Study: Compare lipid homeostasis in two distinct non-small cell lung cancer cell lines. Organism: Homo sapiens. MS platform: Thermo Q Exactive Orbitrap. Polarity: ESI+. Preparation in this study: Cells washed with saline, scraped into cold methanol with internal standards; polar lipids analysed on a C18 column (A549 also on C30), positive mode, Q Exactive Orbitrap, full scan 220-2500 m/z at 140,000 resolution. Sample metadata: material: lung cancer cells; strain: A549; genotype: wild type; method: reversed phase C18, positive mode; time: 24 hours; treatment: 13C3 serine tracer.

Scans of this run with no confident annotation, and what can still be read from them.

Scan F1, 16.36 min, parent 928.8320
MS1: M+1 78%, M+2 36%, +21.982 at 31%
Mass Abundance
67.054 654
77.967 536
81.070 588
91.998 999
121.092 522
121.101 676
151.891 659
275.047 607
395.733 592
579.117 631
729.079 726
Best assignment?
Ion formula probably C59H110NO6+.

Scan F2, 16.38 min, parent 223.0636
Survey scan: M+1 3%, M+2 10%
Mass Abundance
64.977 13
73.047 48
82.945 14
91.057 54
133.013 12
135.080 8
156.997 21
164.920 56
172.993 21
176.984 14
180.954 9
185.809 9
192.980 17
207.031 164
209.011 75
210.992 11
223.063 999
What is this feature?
Reads as siloxane background ion. (p = 0.95)

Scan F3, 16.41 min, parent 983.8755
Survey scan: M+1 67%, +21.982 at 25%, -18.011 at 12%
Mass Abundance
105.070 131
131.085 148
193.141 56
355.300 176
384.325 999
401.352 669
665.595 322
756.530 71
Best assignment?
Fragments with one fitting formula: 131.085 C10H11+, 105.070 C8H9+. Formula: undetermined. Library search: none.

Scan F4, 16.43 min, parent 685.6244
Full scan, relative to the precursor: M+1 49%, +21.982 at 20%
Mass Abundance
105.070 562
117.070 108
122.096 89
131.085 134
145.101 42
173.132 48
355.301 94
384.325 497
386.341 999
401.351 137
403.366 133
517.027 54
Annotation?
Ion formula probably C44H81N2O3+. (p = 0.67).
Structure candidates for C44H80N2O3 [M+H]+, most likely first: CCCCCCCCCCCCCCCCCC(=O)NCc1cccc(CNC(=O)CCCCCCCCCCC(O)CCCCCC)c1, p=15%; CCCCCCCCCCCCCCCCCC(=O)NCc1ccc(CNC(=O)CCCCCCCCCCC(O)CCCCCC)cc1 (in silico), p=4%; not listed, p=81%
Fragment ions: 403.366 = C26H47N2O+; 401.351 = C26H45N2O+; 386.341 = C26H44NO+; 384.325 = C26H42NO+; 173.132 = C13H17+; 145.101 = C11H13+; 131.085 = C10H11+; 122.096 = C8H12N+; 117.070 = C9H9+; 105.070 = C8H9+

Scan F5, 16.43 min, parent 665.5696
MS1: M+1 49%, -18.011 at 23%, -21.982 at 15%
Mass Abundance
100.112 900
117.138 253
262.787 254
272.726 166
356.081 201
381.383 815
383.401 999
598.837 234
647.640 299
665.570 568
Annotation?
Fragments with one fitting formula: 117.138 C6H17N2+, 100.112 C6H14N+. Formula: undetermined. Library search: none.

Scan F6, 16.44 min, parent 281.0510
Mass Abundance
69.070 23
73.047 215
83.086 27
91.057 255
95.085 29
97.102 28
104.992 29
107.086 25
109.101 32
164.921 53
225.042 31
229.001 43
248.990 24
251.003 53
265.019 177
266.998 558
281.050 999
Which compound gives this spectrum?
Reads as siloxane background ion. (p = 0.95)

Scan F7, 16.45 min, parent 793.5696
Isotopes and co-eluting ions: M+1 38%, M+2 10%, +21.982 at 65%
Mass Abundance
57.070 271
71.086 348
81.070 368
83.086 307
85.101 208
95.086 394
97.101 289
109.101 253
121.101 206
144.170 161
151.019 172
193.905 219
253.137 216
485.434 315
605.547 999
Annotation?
Fragments with one fitting formula: 121.101 C9H13+, 109.101 C8H13+, 97.101 C7H13+, 95.086 C7H11+, 85.101 C6H13+, 83.086 C6H11+, 81.070 C6H9+, 71.086 C5H11+, 57.070 C4H9+. Formula: undetermined. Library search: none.

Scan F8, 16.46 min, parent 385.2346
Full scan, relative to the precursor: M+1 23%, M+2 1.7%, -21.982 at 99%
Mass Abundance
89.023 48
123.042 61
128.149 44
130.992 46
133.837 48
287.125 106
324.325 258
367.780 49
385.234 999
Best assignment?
Ion formula probably C22H34NaO4+.

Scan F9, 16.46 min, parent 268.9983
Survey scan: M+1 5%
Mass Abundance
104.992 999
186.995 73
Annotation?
Probably not a sample metabolite as such: salt cluster ion, C6H9O6Na4+. (p = 0.97)

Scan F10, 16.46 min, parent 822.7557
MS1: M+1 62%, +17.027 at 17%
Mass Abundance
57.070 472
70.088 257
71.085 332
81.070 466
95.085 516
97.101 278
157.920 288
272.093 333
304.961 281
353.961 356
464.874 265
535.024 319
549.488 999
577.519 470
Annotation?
Ion formula probably C51H100NO6+.
Fragment ions: 577.519 = C37H69O4+; 549.488 = C35H65O4+; 97.101 = C7H13+; 95.085 = C7H11+; 81.070 = C6H9+; 71.085 = C5H11+; 57.070 = C4H9+

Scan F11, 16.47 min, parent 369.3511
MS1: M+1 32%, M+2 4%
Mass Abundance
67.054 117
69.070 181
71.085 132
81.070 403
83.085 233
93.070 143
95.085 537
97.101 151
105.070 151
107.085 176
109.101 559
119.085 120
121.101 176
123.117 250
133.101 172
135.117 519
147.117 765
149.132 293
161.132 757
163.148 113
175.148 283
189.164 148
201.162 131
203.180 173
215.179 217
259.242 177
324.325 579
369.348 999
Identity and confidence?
Fragments with one fitting formula: 163.148 C12H19+, 161.132 C12H17+, 149.132 C11H17+, 147.117 C11H15+, 135.117 C10H15+, 133.101 C10H13+, 123.117 C9H15+, 121.101 C9H13+, 119.085 C9H11+, 109.101 C8H13+, 107.085 C8H11+, 105.070 C8H9+, 97.101 C7H13+, 95.085 C7H11+, 93.070 C7H9+, 83.085 C6H11+, 81.070 C6H9+, 71.085 C5H11+, 69.070 C5H9+, 67.054 C5H7+. Formula: undetermined. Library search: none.

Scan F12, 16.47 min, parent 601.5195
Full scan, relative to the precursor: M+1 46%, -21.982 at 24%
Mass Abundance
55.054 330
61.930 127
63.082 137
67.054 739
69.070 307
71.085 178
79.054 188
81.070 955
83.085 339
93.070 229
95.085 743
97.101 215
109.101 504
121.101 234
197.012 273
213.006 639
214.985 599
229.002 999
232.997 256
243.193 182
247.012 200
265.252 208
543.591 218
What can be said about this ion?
Ion formula C39H69O4+; adduct and structure open. This scan alone may not settle the call. (p = 0.97).
Fragment ions: 265.252 = C18H33O+; 121.101 = C9H13+; 109.101 = C8H13+; 97.101 = C7H13+; 95.085 = C7H11+; 93.070 = C7H9+; 83.085 = C6H11+; 81.070 = C6H9+; 79.054 = C6H7+; 71.085 = C5H11+; 69.070 = C5H9+; 67.054 = C5H7+; 55.054 = C4H7+

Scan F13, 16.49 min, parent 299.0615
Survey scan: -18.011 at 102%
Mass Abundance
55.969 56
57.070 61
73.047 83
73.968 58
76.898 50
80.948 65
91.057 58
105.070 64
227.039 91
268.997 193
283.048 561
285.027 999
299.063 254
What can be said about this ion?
Fragments with one fitting formula: 57.070 C4H9+. Formula: undetermined. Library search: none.

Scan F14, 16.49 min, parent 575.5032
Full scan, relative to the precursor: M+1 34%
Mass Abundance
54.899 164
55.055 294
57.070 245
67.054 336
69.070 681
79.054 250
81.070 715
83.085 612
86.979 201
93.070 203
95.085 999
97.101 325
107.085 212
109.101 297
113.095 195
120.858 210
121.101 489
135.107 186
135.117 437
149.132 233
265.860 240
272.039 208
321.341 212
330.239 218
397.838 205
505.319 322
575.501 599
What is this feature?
C37H67O4+; most likely C37H68O5 as [M+H-H2O]+. No structure assigned. (p = 0.71).
Fragment ions: 575.501 = precursor; 149.132 = C11H17+; 135.117 = C10H15+; 121.101 = C9H13+; 113.095 = C7H13O+; 109.101 = C8H13+; 107.085 = C8H11+; 97.101 = C7H13+; 95.085 = C7H11+; 93.070 = C7H9+; 83.085 = C6H11+; 81.070 = C6H9+; 79.054 = C6H7+; 69.070 = C5H9+; 67.054 = C5H7+; 57.070 = C4H9+; 55.055 = C4H7+

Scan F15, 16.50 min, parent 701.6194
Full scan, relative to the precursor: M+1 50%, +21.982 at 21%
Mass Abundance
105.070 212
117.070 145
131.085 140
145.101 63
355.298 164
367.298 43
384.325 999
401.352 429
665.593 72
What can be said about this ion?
Ion formula probably C44H81N2O4+. Class: Fatty Acyls. (p = 0.67).
Structure candidates for C44H80N2O4 [M+H]+, most likely first: CCCCCCC(O)CCCCCCCCCCC(=O)NCc1cccc(CNC(=O)CCCCCCCCCCC(O)CCCCCC)c1, p=47%; not listed, p=53%
Fragment ions: 401.352 = C26H45N2O+; 384.325 = C26H42NO+; 367.298 = C26H39O+; 355.298 = C25H39O+; 145.101 = C11H13+; 131.085 = C10H11+; 117.070 = C9H9+; 105.070 = C8H9+

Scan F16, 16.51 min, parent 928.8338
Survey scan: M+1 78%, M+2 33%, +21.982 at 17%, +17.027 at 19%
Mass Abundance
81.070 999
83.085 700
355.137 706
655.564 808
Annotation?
Ion formula probably C59H110NO6+.
Fragment ions: 655.564 = C43H75O4+; 83.085 = C6H11+; 81.070 = C6H9+

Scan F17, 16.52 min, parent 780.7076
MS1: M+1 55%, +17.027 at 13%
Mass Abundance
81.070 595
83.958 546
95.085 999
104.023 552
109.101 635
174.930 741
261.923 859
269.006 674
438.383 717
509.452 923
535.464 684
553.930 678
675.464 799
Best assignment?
Ion formula probably C48H94NO6+.

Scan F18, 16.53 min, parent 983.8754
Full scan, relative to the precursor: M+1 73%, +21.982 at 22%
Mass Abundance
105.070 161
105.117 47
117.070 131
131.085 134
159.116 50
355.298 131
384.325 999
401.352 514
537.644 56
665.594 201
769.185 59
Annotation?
Fragments with one fitting formula: 131.085 C10H11+, 117.070 C9H9+, 105.070 C8H9+. Formula: undetermined. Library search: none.

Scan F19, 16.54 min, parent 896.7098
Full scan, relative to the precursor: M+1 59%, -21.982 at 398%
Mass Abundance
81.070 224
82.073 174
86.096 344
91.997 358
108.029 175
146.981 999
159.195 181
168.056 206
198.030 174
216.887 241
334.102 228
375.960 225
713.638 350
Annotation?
Probably PC 42:0, C50H100NO8P, as [M+Na]+. Another ion of the same compound would help confirm this. (p = 0.81).
Fragment ions: 713.638 = C45H86NaO4+ (C5H14NO4P lost); 334.102 = C11H22NNaO7P+; 146.981 = C2H5NaO4P+; 108.029 = C2H6NO4+; 91.997 = CH2NO4+; 86.096 = C5H12N+; 81.070 = C6H9+
